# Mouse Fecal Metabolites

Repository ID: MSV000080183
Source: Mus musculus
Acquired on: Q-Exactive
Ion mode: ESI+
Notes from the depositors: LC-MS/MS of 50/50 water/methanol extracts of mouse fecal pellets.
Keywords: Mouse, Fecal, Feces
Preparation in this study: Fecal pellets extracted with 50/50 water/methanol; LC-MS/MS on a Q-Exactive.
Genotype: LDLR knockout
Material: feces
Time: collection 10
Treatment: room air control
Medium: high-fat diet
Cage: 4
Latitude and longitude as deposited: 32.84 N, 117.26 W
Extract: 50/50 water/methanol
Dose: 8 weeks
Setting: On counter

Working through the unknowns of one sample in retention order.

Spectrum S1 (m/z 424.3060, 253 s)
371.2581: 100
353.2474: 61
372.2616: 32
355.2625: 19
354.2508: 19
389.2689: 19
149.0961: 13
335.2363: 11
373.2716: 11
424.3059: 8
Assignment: Likely 3-Dehydrocholic acid, CC(CCC(=O)O)C1CCC2C3C(O)CC4CC(=O)CCC4(C)C3CC(O)C12C or a close isomer (C24H38O5, [M+NH4]+). Likely class: Steroids and steroid derivatives.
Ranked candidates for C24H38O5 [M+NH4]+: 3-Dehydrocholic acid, CC(CCC(=O)O)C1CCC2C3C(O)CC4CC(=O)CCC4(C)C3CC(O)C12C, p=38% | something else, p=62%
Peaks: 149.0961 = C10H13O+ | 335.2363 = C24H31O+ (loss of H11NO4) | 353.2474 = C24H33O2+ (loss of H9NO3) | 371.2581 = C24H35O3+ (loss of 2 H2O + NH3) | 389.2689 = C24H37O4+ (loss of H2O + NH3) | 424.3059 = C24H42NO5+ (precursor)

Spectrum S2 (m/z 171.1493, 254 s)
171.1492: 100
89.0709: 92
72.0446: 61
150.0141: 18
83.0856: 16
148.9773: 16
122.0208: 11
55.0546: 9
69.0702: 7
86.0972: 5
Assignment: Tentatively 3-Cyclohexyl-1,1-dimethylurea, CN(C)C(=O)NC1CCCCC1 (C9H18N2O, [M+H]+). Likely class: Organic carbonic acids and derivatives.
Ranked candidates for C9H18N2O [M+H]+: 3-Cyclohexyl-1,1-dimethylurea, CN(C)C(=O)NC1CCCCC1, p=63% | something else, p=37%
Peaks: 55.0546 = C4H7+ | 69.0702 = C5H9+ | 72.0446 = C3H6NO+ (loss of C6H13N) | 83.0856 = C6H11+ (loss of C3H8N2O) | 86.0972 = C5H12N+ (loss of C4H7NO) | 89.0709 = C3H9N2O+ (loss of C6H10) | 171.1492 = C9H19N2O+ (precursor)

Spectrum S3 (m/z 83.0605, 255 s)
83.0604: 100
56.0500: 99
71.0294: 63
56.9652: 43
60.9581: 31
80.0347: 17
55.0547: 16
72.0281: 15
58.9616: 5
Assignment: The ion is C4H7N2+. This scan alone may not settle the call.

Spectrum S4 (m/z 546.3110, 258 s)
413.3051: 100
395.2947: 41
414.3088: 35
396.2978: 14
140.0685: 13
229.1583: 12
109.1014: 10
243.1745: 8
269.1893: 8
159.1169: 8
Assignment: Tentative composition C27H48NO8S+.

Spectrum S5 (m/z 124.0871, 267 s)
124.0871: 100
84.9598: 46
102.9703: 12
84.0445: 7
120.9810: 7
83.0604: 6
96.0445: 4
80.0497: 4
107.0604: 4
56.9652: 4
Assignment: The ion is C6H10N3+. Possibly formed in the source.

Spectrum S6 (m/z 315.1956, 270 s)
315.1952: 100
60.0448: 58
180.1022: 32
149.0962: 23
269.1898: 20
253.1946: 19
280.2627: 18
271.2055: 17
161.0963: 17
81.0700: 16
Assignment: The ion is C20H27O3+.
Peaks: 81.0700 = C6H9+ | 149.0962 = C10H13O+ | 161.0963 = C11H13O+ | 253.1946 = C19H25+ (loss of CH2O3) | 269.1898 = C19H25O+ (loss of CH2O2) | 271.2055 = C19H27O+ (loss of CO2) | 315.1952 = C20H27O3+ (precursor)

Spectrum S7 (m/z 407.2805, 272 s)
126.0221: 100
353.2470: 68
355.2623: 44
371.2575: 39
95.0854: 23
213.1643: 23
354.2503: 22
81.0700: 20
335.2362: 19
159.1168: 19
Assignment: C24H39O5+; most likely C24H38O5 as [M+H]+. No structure assigned. Likely class: Steroids and steroid derivatives.
Peaks: 81.0700 = C6H9+ | 95.0854 = C7H11+ | 159.1168 = C12H15+ | 213.1643 = C16H21+ | 335.2362 = C24H31O+ (loss of H8O4) | 353.2470 = C24H33O2+ (loss of 3 H2O) | 371.2575 = C24H35O3+ (loss of 2 H2O)

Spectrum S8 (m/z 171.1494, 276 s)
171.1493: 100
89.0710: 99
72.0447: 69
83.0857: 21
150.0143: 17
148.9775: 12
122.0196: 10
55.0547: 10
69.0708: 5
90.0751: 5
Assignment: Tentatively 3-Cyclohexyl-1,1-dimethylurea, CN(C)C(=O)NC1CCCCC1 (C9H18N2O, [M+H]+).
Ranked candidates for C9H18N2O [M+H]+: 3-Cyclohexyl-1,1-dimethylurea, CN(C)C(=O)NC1CCCCC1, p=62% | something else, p=38%
Peaks: 55.0547 = C4H7+ | 69.0708 = C5H9+ | 72.0447 = C3H6NO+ (loss of C6H13N) | 83.0857 = C6H11+ (loss of C3H8N2O) | 89.0710 = C3H9N2O+ (loss of C6H10) | 171.1493 = C9H19N2O+ (precursor)

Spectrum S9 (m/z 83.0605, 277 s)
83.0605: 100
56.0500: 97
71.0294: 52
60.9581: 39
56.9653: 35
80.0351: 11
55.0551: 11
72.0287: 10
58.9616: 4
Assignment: The ion is C4H7N2+. This scan alone may not settle the call.

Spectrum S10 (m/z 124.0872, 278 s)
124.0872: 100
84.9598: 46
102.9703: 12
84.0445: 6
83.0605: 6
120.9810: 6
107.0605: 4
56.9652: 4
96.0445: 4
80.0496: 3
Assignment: Tentative composition C6H10N3+. The call may need more than this one scan.

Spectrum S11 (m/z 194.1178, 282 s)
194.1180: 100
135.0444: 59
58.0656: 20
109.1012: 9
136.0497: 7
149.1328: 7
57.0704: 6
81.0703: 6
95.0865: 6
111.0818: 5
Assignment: C11H16NO2+; most likely C11H16NO2 as [M]+. No structure assigned.
Ranked candidates for C11H16NO2 [M]+: (4-carboxyphenyl)methyl-trimethylazanium, C[N+](C)(C)Cc1ccc(C(=O)O)cc1, p=46% | something else, p=54%
Peaks: 57.0704 = C4H9+ | 58.0656 = C3H8N+ | 81.0703 = C6H9+ | 95.0865 = C7H11+ (loss of C4H5NO2) | 109.1012 = C8H13+ (loss of C3H3NO2) | 135.0444 = C8H7O2+ (loss of C3H9N) | 194.1180 = C11H16NO2+ (precursor)

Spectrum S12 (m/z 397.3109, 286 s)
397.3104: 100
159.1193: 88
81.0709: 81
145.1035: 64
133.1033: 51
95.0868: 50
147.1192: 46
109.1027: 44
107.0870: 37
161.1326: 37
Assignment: The ion is C27H41O2+. This scan alone may not settle the call. Some main peaks are unassigned, so the spectrum may be mixed.

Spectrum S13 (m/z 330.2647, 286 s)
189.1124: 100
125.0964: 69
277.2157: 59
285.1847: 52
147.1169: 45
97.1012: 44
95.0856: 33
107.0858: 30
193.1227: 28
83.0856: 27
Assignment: C18H36NO4+; most likely C18H32O4 as [M+NH4]+. No structure assigned.
Peaks: 83.0856 = C6H11+ | 95.0856 = C7H11+ | 97.1012 = C7H13+ | 107.0858 = C8H11+ | 125.0964 = C8H13O+ | 147.1169 = C11H15+ | 189.1124 = C9H17O4+ | 277.2157 = C18H29O2+ (loss of 2 H2O + NH3)

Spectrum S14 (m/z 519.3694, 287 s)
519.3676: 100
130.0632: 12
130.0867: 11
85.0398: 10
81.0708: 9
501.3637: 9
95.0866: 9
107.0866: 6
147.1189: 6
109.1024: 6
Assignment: By mass alone: 130.0867 C6H12NO2+, 107.0866 C8H11+, 95.0866 C7H11+, 85.0398 C3H5N2O+, 81.0708 C6H9+. No confident formula. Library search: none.

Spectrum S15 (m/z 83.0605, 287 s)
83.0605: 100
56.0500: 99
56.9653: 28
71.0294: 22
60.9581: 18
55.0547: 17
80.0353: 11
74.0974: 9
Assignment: Tentatively Fomepizole, Cc1cn[nH]c1 (C4H6N2, [M+H]+). Likely class: Azoles.
Ranked candidates for C4H6N2 [M+H]+: Fomepizole, Cc1cn[nH]c1, p=67% | 4-methylimidazole, Cc1cnc[nH]1, p=7% | something else, p=26%
Peaks: 56.0500 = C3H6N+ (loss of HCN) | 83.0605 = C4H7N2+ (precursor)

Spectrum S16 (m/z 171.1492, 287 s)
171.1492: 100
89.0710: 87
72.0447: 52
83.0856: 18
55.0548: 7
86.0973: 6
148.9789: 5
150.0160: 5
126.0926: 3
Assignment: C9H19N2O+; most likely C9H18N2O as [M+H]+. No structure assigned.
Ranked candidates for C9H18N2O [M+H]+: 3-Cyclohexyl-1,1-dimethylurea, CN(C)C(=O)NC1CCCCC1, p=16% | something else, p=84%
Peaks: 55.0548 = C4H7+ | 72.0447 = C3H6NO+ (loss of C6H13N) | 83.0856 = C6H11+ (loss of C3H8N2O) | 86.0973 = C5H12N+ (loss of C4H7NO) | 89.0710 = C3H9N2O+ (loss of C6H10) | 171.1492 = C9H19N2O+ (precursor)

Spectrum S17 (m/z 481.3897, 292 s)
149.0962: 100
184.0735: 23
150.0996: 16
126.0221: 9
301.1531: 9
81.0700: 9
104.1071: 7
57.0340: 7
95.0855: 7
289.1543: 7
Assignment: By mass alone: 104.1071 C5H14NO+, 95.0855 C7H11+, 81.0700 C6H9+, 57.0340 C3H5O+. No confident formula. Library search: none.

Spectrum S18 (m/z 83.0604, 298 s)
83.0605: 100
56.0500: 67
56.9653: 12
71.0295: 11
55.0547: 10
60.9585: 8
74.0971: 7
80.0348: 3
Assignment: Tentatively Fomepizole, Cc1cn[nH]c1 (C4H6N2, [M+H]+). Likely class: Azoles.
Ranked candidates for C4H6N2 [M+H]+: Fomepizole, Cc1cn[nH]c1, p=67% | 4-methylimidazole, Cc1cnc[nH]1, p=7% | something else, p=26%
Peaks: 56.0500 = C3H6N+ (loss of HCN) | 83.0605 = C4H7N2+ (precursor)

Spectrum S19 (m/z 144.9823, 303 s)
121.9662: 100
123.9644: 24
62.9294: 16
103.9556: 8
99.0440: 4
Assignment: Reads as inorganic or metal-containing ion.

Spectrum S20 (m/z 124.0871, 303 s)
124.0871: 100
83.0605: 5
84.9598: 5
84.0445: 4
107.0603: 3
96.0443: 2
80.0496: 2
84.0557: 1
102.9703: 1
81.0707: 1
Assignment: The ion is C6H10N3+.

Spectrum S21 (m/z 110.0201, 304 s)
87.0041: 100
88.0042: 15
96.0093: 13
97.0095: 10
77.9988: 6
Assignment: Reads as magnesium adduct ion (MgC2H4N3O+). This scan alone may not settle the call.

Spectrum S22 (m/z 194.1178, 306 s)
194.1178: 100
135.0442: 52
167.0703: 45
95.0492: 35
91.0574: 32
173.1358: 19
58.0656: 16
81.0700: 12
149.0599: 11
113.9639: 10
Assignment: C11H16NO2+; most likely C11H15NO2 as [M+H]+. No structure assigned. This scan alone may not settle the call.
Peaks: 58.0656 = C3H8N+ | 81.0700 = C6H9+ | 95.0492 = C6H7O+ (loss of C5H9NO) | 135.0442 = C8H7O2+ (loss of C3H9N) | 149.0599 = C9H9O2+ (loss of C2H7N) | 194.1178 = C11H16NO2+ (precursor)

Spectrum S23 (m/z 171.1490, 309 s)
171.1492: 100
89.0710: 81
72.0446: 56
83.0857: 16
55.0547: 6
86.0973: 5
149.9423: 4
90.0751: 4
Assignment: C9H19N2O+; most likely C9H18N2O as [M+H]+. No structure assigned.
Ranked candidates for C9H18N2O [M+H]+: 3-Cyclohexyl-1,1-dimethylurea, CN(C)C(=O)NC1CCCCC1, p=16% | something else, p=84%
Peaks: 55.0547 = C4H7+ | 72.0446 = C3H6NO+ (loss of C6H13N) | 83.0857 = C6H11+ (loss of C3H8N2O) | 86.0973 = C5H12N+ (loss of C4H7NO) | 89.0710 = C3H9N2O+ (loss of C6H10) | 171.1492 = C9H19N2O+ (precursor)

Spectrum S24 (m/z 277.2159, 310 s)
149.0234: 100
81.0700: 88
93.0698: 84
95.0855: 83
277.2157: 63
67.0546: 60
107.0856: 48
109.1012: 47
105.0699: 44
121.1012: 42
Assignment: The ion is C18H29O2+. Likely class: Fatty Acyls.
Peaks: 67.0546 = C5H7+ | 81.0700 = C6H9+ | 93.0698 = C7H9+ | 95.0855 = C7H11+ | 105.0699 = C8H9+ | 107.0856 = C8H11+ | 109.1012 = C8H13+ | 121.1012 = C9H13+ | 277.2157 = C18H29O2+ (precursor)

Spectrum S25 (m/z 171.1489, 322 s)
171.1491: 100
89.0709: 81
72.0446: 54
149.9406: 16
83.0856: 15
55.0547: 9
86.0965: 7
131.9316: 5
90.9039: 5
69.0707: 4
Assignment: C9H19N2O+; most likely C9H18N2O as [M+H]+. No structure assigned.
Ranked candidates for C9H18N2O [M+H]+: 3-Cyclohexyl-1,1-dimethylurea, CN(C)C(=O)NC1CCCCC1, p=16% | something else, p=84%
Peaks: 55.0547 = C4H7+ | 69.0707 = C5H9+ | 72.0446 = C3H6NO+ (loss of C6H13N) | 83.0856 = C6H11+ (loss of C3H8N2O) | 86.0965 = C5H12N+ (loss of C4H7NO) | 89.0709 = C3H9N2O+ (loss of C6H10) | 171.1491 = C9H19N2O+ (precursor)

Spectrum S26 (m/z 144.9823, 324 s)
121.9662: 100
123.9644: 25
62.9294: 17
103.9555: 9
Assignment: Reads as inorganic or metal-containing ion.

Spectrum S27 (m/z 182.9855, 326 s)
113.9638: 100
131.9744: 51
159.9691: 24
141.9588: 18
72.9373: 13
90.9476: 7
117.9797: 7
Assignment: Reads as inorganic or metal-containing ion.

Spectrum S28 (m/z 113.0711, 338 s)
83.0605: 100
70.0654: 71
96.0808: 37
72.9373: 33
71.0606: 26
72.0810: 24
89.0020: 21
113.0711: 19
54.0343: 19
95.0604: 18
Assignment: C5H9N2O+; most likely C5H8N2O as [M+H]+. No structure assigned.
Peaks: 54.0343 = C3H4N+ (loss of C2H5NO) | 70.0654 = C4H8N+ (loss of HNCO) | 71.0606 = C3H7N2+ (loss of C2H2O) | 83.0605 = C4H7N2+ (loss of CH2O) | 95.0604 = C5H7N2+ (loss of H2O) | 113.0711 = C5H9N2O+ (precursor)

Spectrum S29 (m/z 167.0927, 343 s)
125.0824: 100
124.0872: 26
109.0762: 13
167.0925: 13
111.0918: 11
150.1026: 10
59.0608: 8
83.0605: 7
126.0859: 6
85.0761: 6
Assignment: C7H11N4O+; most likely C7H10N4O as [M+H]+. No structure assigned.
Ranked candidates for C7H10N4O [M+H]+: CC(=O)Nc1nc(C)nc(C)n1 (in silico), p=9% | CC(=O)Nc1nnc(C)c(C)n1 (in silico), p=5% | N-(4-amino-2-methylpyrimidin-5-yl)acetamide, CC(=O)Nc1cnc(C)nc1N, p=4% | something else, p=82%
Peaks: 59.0608 = C2H7N2+ | 83.0605 = C4H7N2+ (loss of C3H4N2O) | 85.0761 = C4H9N2+ (loss of C3H2N2O) | 109.0762 = C6H9N2+ (loss of CH2N2O) | 111.0918 = C6H11N2+ (loss of CN2O) | 124.0872 = C6H10N3+ (loss of HNCO) | 125.0824 = C5H9N4+ (loss of C2H2O) | 167.0925 = C7H11N4O+ (precursor)

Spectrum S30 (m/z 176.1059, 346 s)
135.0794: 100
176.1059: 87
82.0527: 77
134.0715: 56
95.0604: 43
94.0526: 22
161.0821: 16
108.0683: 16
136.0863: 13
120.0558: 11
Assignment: Tentative composition C11H14NO+. Another ion of the same compound would help confirm this.
